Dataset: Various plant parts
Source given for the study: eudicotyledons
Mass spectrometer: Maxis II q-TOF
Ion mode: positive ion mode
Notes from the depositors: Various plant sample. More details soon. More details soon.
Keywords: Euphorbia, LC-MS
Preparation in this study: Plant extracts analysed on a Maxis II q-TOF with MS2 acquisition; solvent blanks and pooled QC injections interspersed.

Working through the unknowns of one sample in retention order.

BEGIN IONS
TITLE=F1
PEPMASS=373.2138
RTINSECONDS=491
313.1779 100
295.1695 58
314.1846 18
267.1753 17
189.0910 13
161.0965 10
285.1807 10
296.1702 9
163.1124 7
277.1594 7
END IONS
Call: Precursor loses C6H6 to 295.1695. Candidate ion formulas, none certain: C21H29N2O4+ 0.15. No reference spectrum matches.

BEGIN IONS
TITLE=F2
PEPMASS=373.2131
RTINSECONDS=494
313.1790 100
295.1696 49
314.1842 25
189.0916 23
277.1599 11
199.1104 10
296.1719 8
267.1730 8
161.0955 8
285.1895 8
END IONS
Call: Candidate ion formulas, none certain: C21H29N2O4+ 0.33. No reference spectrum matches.

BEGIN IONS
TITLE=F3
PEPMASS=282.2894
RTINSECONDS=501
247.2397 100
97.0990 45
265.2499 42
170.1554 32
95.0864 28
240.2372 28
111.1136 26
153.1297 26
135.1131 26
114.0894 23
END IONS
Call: By mass alone: 95.0864 C7H11+. No confident formula. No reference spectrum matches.

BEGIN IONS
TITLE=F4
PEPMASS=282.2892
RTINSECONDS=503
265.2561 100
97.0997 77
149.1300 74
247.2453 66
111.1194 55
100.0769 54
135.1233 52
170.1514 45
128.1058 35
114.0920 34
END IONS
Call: By mass alone: 97.0997 C7H13+. No confident formula. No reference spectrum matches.

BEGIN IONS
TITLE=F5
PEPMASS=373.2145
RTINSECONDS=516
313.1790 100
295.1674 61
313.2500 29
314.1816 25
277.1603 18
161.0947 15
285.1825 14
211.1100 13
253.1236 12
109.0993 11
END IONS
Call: Precursor loses C6H6 to 295.1674. Candidate ion formulas, none certain: C18H33N2O4S+ 0.15. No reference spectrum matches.

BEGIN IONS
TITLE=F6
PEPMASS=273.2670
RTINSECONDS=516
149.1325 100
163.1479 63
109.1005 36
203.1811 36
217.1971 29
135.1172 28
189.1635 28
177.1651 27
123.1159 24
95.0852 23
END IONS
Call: No confident formula. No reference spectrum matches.

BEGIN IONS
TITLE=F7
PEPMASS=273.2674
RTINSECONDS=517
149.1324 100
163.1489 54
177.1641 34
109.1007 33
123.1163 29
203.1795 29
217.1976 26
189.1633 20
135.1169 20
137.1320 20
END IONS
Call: No confident formula. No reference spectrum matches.

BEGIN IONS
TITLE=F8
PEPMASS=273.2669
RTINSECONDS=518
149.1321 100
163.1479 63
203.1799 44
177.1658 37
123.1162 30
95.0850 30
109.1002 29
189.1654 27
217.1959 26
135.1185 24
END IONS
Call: No confident formula. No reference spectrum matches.

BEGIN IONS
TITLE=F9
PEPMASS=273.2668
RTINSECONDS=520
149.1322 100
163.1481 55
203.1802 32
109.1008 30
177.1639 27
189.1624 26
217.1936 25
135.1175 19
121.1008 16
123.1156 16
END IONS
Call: No confident formula. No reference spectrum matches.

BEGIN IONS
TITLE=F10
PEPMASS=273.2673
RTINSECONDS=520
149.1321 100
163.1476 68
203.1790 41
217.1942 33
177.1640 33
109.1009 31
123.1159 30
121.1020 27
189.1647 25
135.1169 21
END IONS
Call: No confident formula. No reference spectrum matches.

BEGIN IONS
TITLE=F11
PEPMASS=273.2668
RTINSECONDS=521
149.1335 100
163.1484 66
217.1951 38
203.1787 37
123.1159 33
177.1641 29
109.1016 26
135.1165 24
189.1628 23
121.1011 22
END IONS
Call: No confident formula. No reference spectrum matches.

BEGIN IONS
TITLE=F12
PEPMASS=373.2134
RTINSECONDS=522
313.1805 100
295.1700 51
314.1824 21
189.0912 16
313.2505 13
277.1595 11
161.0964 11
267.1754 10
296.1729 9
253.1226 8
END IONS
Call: Candidate ion formulas, none certain: C21H29N2O4+ 0.25; C18H33N2O4S+ 0.08. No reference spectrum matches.

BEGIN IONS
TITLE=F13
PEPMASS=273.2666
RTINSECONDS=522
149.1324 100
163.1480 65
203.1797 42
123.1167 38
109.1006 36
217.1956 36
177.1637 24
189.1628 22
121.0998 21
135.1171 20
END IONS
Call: No confident formula. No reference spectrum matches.

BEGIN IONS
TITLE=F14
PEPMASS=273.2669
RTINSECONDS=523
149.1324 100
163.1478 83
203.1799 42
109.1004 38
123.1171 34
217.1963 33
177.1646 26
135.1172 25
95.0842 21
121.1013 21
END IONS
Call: No confident formula. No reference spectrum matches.

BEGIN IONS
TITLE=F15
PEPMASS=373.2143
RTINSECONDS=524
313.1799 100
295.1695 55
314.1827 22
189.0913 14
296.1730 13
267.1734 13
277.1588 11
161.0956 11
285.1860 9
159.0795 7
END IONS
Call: Precursor loses C6H6 to 295.1695. Candidate ion formulas, none certain: C18H33N2O4S+ 0.08. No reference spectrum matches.

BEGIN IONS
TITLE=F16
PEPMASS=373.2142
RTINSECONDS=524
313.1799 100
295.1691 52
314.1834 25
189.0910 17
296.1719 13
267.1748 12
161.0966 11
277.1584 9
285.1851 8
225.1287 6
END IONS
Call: Precursor loses C6H6 to 295.1691. Candidate ion formulas, none certain: C18H33N2O4S+ 0.09. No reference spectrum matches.

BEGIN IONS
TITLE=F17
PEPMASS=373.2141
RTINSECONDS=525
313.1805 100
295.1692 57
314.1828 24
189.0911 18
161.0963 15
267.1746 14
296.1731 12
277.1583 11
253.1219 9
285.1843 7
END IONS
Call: Precursor loses C6H6 to 295.1692. Candidate ion formulas, none certain: C21H29N2O4+ 0.10. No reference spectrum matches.

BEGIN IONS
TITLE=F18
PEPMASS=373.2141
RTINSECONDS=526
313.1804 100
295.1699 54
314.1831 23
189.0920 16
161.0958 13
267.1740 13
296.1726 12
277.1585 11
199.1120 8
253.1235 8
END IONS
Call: Candidate ion formulas, none certain: C18H33N2O4S+ 0.11. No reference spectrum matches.

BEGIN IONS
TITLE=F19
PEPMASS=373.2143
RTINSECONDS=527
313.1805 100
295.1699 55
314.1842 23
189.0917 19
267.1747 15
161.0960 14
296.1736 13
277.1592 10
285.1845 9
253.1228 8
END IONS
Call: Precursor loses C6H6 to 295.1699. Candidate ion formulas, none certain: C21H29N2O4+ 0.13. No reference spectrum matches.

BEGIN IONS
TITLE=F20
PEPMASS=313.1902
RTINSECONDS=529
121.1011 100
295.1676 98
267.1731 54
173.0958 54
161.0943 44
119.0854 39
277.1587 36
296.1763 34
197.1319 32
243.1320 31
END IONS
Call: No confident formula. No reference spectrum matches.

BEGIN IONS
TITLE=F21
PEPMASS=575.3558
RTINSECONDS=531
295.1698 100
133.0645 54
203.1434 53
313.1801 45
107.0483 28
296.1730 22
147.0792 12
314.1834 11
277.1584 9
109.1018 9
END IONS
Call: By mass alone: 109.1018 C8H13+. Candidate ion formulas, none certain: C33H51O8+ 0.33. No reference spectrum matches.

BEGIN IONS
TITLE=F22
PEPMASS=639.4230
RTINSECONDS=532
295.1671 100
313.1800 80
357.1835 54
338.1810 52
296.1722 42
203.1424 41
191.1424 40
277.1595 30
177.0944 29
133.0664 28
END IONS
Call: No confident formula. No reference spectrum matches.

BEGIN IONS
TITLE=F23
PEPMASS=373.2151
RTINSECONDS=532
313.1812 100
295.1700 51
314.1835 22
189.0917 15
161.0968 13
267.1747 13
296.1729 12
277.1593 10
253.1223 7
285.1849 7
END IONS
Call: Precursor loses C6H6 to 295.1700. Candidate ion formulas, none certain: C18H33N2O4S+ 0.14. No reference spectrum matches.

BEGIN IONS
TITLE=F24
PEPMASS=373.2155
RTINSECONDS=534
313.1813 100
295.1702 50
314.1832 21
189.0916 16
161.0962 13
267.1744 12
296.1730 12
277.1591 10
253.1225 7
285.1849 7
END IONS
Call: Precursor loses C6H6 to 295.1702. Candidate ion formulas, none certain: C18H33N2O4S+ 0.16. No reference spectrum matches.

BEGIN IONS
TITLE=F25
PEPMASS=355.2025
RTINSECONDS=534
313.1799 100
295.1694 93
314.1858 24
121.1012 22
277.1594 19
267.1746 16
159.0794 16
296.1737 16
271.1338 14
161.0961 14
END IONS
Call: Candidate ion formulas, none certain: C21H27N2O3+ 0.24. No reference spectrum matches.

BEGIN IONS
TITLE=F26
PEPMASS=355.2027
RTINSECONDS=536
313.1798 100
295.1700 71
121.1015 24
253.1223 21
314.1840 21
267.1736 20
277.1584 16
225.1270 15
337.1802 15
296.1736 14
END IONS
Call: Candidate ion formulas, none certain: C21H27N2O3+ 0.21. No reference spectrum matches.

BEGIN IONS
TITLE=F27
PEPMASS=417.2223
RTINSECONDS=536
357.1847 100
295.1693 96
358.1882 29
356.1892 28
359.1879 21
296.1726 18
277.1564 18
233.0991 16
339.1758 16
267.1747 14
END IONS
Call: Precursor loses C6H6 to 339.1758. No confident formula. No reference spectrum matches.

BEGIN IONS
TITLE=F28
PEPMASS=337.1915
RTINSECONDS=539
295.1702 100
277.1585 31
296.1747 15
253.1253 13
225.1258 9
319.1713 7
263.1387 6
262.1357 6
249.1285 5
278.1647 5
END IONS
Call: Best ion formula, uncertain: C21H25N2O2+. (p = 0.60).
Peaks: m/z 295.1702 C20H23O2+ loss of CH2N2; m/z 277.1585 C20H21O+ loss of CH4N2O; m/z 249.1285 C18H17O+ loss of C3H8N2O; m/z 225.1258 C16H17O+

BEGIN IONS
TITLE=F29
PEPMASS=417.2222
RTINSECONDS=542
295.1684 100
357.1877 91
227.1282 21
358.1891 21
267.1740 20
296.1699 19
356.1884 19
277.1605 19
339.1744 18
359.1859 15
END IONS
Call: Best ion formula, uncertain: C24H33O6+. A better scan would help confirm this.

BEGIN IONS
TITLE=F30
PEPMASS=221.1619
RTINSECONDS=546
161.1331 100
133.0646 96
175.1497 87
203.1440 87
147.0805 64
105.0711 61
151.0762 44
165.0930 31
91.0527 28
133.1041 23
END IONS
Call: No confident formula. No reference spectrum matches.

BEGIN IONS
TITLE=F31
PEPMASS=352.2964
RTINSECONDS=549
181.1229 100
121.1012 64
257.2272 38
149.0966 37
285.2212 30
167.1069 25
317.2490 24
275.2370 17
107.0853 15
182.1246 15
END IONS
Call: Candidate ion formulas, none certain: C20H38N3O2+ 0.28. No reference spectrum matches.

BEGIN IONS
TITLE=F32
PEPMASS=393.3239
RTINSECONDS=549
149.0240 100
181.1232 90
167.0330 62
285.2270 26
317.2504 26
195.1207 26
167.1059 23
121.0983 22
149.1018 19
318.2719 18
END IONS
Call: No confident formula. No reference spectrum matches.

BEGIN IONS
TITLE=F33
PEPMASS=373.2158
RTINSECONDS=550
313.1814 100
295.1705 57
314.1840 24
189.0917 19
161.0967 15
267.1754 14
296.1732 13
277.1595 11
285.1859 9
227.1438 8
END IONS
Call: Precursor loses C6H6 to 295.1705. Candidate ion formulas, none certain: C18H33N2O4S+ 0.14. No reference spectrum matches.

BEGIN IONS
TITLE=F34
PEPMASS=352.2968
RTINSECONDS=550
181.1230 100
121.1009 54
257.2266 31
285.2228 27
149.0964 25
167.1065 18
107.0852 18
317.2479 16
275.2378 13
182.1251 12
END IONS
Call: Candidate ion formulas, none certain: C20H38N3O2+ 0.15. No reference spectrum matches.
